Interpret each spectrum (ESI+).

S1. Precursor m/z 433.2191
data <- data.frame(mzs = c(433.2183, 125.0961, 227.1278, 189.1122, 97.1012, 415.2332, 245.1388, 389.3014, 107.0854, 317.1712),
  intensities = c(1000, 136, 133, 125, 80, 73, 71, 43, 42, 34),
  ion = c("C22H34NaO7+ (precursor)", "C8H13O+", "C12H19O4+", "C9H17O4+", "C7H13+", NA, "C12H21O5+", NA, "C8H11+", "C17H26NaO4+"))
ID: Ion C22H34NaO7+, likely [M+Na]+ of C22H34O7; structure open. A better scan would help confirm this. RT 240 s.
Chance of each structure for C22H34O7 [M+Na]+: 0.06 COC1C(OC(=O)C=CC(O)C(C)O)CCC2(CO2)C1C1(C)OC1CC=C(C)C; 0.05 nigakihemiacetal A, COC1=CC(C)C2CC3OC(O)CC4C(C)(O)C(OC)C(O)C(C2(C)C1=O)C34C; 0.03 COC1CC(C)C2C(O)C3OC(=O)CC4C(C)C(OC)C(O)C(C2(C)C1=O)C43C; 0.86 something else

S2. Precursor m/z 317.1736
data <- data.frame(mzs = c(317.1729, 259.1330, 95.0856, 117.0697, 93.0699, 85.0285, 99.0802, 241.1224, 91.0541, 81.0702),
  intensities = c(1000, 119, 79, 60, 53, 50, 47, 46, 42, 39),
  ion = c("C19H25O4+ (precursor)", "C16H19O3+ loss of C3H6O", "C7H11+", "C9H9+", "C7H9+", "C4H5O2+", "C6H11O+", "C16H17O2+ loss of C3H8O2", "C7H7+", "C6H9+"))
ID: Tentative composition C19H25O4+. May be an in-source fragment. RT 242 s.

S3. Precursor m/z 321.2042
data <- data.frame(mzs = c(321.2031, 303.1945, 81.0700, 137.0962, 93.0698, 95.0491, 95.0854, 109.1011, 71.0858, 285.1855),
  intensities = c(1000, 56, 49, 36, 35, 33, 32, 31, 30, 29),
  ion = c("C17H30NaO4+ (precursor)", NA, "C6H9+", "C9H13O+", "C7H9+", "C6H7O+", "C7H11+", "C8H13+", "C5H11+", NA))
ID: Tentative composition C17H30NaO4+. Another ion of the same compound would help confirm this. RT 243 s.

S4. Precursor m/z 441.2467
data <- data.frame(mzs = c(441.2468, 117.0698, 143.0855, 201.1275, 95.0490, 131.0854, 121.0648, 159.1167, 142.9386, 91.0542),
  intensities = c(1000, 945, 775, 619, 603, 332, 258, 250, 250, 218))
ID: Fragments with one fitting formula: 159.1167 C12H15+, 143.0855 C11H11+, 131.0854 C10H11+, 121.0648 C8H9O+, 117.0698 C9H9+, 95.0490 C6H7O+, 91.0542 C7H7+. Tentative formulas, best first: C23H37O8+ (score 0.22, explains 95%). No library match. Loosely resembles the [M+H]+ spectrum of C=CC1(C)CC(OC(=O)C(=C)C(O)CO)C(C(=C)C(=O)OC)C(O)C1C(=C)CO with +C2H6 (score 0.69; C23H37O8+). RT 244 s.

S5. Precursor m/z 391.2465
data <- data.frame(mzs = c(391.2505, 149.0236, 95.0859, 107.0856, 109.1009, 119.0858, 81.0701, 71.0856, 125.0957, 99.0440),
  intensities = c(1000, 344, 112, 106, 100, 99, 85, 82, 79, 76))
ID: Fragments with one fitting formula: 125.0957 C8H13O+, 119.0858 C9H11+, 109.1009 C8H13+, 107.0856 C8H11+, 99.0440 C5H7O2+, 95.0859 C7H11+, 81.0701 C6H9+, 71.0856 C5H11+. Tentative formulas, best first: C23H35O5+ (score 0.37, explains 80%). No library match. RT 245 s.

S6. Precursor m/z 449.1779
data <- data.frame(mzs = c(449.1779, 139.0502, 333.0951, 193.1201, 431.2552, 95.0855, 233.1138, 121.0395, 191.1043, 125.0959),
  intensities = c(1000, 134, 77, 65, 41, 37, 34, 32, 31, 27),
  ion = c("C21H30NaO9+ (precursor)", NA, "C15H18NaO7+", "C10H18NaO2+", NA, "C7H11+", "C12H18NaO3+", NA, "C10H16NaO2+", "C8H13O+"))
ID: Tentative composition C21H30NaO9+. A better scan would help confirm this. RT 246 s.

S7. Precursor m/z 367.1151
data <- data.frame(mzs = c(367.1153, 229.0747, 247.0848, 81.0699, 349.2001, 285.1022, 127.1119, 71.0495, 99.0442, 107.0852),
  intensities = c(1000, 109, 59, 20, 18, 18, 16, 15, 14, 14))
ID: Tentative composition C19H20NaO6+. A better scan would help confirm this. RT 246 s.

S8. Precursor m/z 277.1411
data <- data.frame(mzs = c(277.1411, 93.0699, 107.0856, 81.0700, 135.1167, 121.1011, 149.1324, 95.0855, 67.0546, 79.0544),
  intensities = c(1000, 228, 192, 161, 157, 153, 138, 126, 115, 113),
  ion = c("C14H22NaO4+ (precursor)", "C7H9+", "C8H11+", "C6H9+", "C10H15+", "C9H13+", "C11H17+", "C7H11+", "C5H7+", "C6H7+"))
ID: Ion C14H22NaO4+, likely [M+Na]+ of C14H22O4; structure open. RT 246 s.

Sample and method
Source: Homo sapiens
MS platform: Q Exactive
Extract: ethanol-water (1:1)
Clinical group: Staphylococcus aureus device infection
Method: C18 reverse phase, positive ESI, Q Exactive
Treatment: bacteriophage therapy with antibiotics
Material: skin swab
Time: day 6
Dataset: Bacteriophage
Accession: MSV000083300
